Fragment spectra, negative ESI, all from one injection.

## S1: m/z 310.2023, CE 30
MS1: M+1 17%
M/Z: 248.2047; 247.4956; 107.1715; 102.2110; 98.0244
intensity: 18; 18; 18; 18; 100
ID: Tentative composition C17H28NO4-. RT 20.3 min.
Annotated peaks: 98.0244 C4H4NO2-

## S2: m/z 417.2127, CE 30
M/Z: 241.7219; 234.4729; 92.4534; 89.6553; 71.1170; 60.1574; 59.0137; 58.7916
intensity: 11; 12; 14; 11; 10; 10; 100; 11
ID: Composition C20H33O9-; not identified further. This scan alone may not settle the call. The spectrum may be mixed. RT 20.3 min.
Annotated peaks: 59.0137 C2H3O2-

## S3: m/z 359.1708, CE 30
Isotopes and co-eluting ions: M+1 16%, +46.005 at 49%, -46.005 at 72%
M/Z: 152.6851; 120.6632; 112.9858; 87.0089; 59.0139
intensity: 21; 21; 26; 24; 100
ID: Tentative composition C17H27O8-. RT 20.3 min.
Annotated peaks: 59.0139 C2H3O2-; 87.0089 C3H3O3-

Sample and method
Mass spectrometer: Thermo Orbitrap ID-X Tribrid
Run type: pooled QC
Method: negative mode lipidomics, C18
Sample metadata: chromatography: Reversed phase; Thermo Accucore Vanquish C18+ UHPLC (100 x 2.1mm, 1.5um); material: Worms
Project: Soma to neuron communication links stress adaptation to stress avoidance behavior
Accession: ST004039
